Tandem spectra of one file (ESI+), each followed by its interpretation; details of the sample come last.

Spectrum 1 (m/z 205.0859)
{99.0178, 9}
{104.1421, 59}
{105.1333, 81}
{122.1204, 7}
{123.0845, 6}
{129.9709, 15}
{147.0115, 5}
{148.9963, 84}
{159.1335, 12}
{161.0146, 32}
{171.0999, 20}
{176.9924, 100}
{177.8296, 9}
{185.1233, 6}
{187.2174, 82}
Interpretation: Ion formula probably C12H13O3+. A better scan would help confirm this. Much of the strong signal is not assigned to this ion. Observed at 2.1 min.

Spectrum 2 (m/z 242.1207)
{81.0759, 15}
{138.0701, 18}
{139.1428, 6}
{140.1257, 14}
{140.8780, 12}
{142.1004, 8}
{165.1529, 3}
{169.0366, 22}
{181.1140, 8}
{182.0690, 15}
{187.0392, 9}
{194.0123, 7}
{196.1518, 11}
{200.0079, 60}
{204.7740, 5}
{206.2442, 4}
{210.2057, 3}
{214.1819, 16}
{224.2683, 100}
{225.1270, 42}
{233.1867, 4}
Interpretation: Ion formula probably C12H20NO2S+. A better scan would help confirm this. Much of the strong signal is not assigned to this ion. Observed at 1.5 min.

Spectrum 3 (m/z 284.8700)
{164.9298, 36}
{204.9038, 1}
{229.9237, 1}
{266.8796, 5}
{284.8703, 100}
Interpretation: Likely inorganic or metal-containing ion. Observed at 1.3 min.

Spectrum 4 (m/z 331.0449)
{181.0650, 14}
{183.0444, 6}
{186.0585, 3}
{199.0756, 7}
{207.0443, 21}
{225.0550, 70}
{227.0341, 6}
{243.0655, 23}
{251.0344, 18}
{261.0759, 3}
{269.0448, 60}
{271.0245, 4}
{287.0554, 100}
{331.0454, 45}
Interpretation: Ranked ion formulas (unconfirmed): C16H11O8+ 0.89. Assuming C16H11O8+: fragment formulas: 287.0554 C15H11O6+, 269.0448 C15H9O5+, 243.0655 C14H11O4+, 227.0341 C13H7O4+, 225.0550 C14H9O3+, 199.0756 C13H11O2+, 183.0444 C12H7O2+, 181.0650 C13H9O+. Neutral losses: CO2 to 287.0554. Observed at 2.2 min.

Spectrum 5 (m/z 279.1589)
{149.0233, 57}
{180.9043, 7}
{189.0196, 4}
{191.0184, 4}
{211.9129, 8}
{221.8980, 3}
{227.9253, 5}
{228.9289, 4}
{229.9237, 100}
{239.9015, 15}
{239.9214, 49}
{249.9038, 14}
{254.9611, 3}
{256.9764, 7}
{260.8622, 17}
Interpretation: Ion formula probably C16H23O4+. Much of the strong signal is not assigned to this ion. Observed at 1.8 min.

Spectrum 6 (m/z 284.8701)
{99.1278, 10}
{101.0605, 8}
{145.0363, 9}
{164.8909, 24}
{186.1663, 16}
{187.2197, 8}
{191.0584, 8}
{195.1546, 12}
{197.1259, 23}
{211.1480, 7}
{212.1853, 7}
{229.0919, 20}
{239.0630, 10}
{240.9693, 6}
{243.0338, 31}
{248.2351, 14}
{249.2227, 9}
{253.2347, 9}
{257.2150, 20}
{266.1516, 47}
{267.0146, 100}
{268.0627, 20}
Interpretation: Likely inorganic or metal-containing ion. A better scan would help confirm this. Observed at 1.5 min.

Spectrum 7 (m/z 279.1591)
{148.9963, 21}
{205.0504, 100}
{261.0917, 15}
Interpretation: The ion is C16H23O4+. A better scan would help confirm this. Much of the strong signal is not assigned to this ion. Observed at 1.2 min.

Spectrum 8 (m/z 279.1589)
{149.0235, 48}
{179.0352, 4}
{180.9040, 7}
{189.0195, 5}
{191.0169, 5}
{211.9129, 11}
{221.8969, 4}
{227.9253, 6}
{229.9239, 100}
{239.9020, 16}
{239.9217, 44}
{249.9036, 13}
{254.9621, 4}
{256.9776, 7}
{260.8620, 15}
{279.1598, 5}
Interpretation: Ion formula probably C16H23O4+. Much of the strong signal is not assigned to this ion. Observed at 1.6 min.

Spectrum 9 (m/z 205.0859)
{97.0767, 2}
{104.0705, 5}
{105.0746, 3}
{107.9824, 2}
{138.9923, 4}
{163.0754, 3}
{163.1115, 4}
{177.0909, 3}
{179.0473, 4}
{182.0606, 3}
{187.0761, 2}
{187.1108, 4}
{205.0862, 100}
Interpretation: Ion formula probably C12H13O3+. A better scan would help confirm this. Observed at 2.0 min.

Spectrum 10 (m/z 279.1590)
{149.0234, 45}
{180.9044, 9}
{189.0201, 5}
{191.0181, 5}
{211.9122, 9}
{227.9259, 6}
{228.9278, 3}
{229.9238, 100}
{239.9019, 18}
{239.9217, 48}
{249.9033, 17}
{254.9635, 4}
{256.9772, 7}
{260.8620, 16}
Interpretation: Ion formula probably C16H23O4+. Much of the strong signal is not assigned to this ion. Observed at 1.4 min.

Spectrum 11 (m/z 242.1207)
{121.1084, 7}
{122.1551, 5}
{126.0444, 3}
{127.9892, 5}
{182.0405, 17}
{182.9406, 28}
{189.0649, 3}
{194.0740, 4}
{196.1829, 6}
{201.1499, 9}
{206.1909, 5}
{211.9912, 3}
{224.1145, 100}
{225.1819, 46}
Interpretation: Ion formula probably C12H20NO2S+. A better scan would help confirm this. Much of the strong signal is not assigned to this ion. Observed at 1.7 min.

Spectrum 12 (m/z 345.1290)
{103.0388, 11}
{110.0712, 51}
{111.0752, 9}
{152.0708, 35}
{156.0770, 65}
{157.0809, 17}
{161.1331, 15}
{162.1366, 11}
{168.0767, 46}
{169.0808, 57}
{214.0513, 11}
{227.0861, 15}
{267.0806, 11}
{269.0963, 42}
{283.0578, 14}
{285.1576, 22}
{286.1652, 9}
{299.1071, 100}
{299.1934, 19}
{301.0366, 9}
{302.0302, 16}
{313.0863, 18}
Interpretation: Low-mass fragments fit 168.0767 C7H10N3O2+, 161.1331 C12H17+, 156.0770 C6H10N3O2+, 152.0708 C8H10NO2+, 110.0712 C5H8N3+, 103.0388 C4H7O3+. Possible markers: 110.0712 (histidine immonium). Observed at 2.3 min.

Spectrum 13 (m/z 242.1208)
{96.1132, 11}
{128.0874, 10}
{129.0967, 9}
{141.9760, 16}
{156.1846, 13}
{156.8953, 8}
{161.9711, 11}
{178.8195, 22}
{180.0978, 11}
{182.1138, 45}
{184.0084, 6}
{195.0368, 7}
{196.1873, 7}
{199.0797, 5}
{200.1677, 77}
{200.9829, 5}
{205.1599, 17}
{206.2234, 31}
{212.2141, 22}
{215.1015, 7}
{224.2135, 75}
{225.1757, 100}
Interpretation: Ion formula probably C12H20NO2S+. A better scan would help confirm this. Much of the strong signal is not assigned to this ion. Observed at 1.3 min.

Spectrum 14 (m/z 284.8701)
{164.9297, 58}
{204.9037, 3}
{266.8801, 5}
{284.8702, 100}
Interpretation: Likely inorganic or metal-containing ion. Observed at 1.5 min.

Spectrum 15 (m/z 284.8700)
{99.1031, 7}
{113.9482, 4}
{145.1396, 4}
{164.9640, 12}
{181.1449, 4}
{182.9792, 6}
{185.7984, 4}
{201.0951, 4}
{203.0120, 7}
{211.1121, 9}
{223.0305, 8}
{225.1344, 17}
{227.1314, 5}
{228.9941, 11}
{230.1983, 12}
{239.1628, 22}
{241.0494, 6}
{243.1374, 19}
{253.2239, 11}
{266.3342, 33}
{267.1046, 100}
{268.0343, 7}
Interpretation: Likely inorganic or metal-containing ion. A better scan would help confirm this. Observed at 1.7 min.

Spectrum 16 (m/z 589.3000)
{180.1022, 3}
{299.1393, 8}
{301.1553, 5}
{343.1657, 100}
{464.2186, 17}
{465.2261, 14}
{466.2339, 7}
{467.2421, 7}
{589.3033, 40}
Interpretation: Tentatively C=CC1=C(C)C(CC2=NC(=Cc3[nH]c(CC4NC(=O)C(C)=C4CC)c(C)c3CCC(=O)O)C(CCC(=O)O)=C2C)NC1=O (C33H40N4O6, [M+H]+). Class: Tetrapyrroles and derivatives. Observed at 2.4 min.
Possible structures for C33H40N4O6 [M+H]+ (probability): C=CC1=C(C)C(CC2=NC(=Cc3[nH]c(CC4NC(=O)C(C)=C4CC)c(C)c3CCC(=O)O)C(CCC(=O)O)=C2C)NC1=O: 58%; something else: 42%
Peak assignments: 589.3033 C33H41N4O6+ (precursor); 467.2421 C28H35O6+; 466.2339 C26H32N3O5+; 465.2261 C28H33O6+; 464.2186 C26H30N3O5+; 343.1657 C19H23N2O4+; 301.1553 C17H21N2O3+; 299.1393 C17H19N2O3+

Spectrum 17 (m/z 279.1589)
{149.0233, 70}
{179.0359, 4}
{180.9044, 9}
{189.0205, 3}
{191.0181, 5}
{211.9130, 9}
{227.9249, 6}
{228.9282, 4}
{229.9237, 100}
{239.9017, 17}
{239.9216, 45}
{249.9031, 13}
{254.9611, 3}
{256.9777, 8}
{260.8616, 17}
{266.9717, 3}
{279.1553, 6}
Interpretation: Ion formula probably C16H23O4+. Much of the strong signal is not assigned to this ion. Observed at 2.0 min.

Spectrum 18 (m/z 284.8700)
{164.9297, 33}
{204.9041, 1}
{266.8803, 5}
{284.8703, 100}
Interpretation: Likely inorganic or metal-containing ion. Observed at 1.6 min.

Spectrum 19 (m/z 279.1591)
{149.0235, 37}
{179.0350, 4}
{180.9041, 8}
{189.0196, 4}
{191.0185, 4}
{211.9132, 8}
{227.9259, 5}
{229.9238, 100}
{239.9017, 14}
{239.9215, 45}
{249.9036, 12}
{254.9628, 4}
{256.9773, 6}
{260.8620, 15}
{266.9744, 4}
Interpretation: Ion formula probably C16H23O4+. Much of the strong signal is not assigned to this ion. Observed at 1.2 min.

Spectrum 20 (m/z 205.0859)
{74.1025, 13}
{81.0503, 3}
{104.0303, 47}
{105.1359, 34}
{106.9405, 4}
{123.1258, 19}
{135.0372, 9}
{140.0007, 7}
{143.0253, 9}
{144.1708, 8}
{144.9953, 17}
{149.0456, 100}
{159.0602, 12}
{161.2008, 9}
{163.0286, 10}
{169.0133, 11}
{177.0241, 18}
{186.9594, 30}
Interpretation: Ion formula probably C12H13O3+. A better scan would help confirm this. Much of the strong signal is not assigned to this ion. Observed at 1.9 min.

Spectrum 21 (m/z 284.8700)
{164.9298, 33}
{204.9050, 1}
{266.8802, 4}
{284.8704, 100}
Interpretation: Likely inorganic or metal-containing ion. Observed at 1.8 min.

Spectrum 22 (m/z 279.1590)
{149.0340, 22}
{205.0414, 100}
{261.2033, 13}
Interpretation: The ion is C16H23O4+. A better scan would help confirm this. Much of the strong signal is not assigned to this ion. Observed at 1.4 min.

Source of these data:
Organism or sample type: Homo sapiens
Acquired on: LTQ Velos ETD
Clinical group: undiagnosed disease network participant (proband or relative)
Material: blood plasma
Method: LC-MS/MS lipidomics, positive mode
Data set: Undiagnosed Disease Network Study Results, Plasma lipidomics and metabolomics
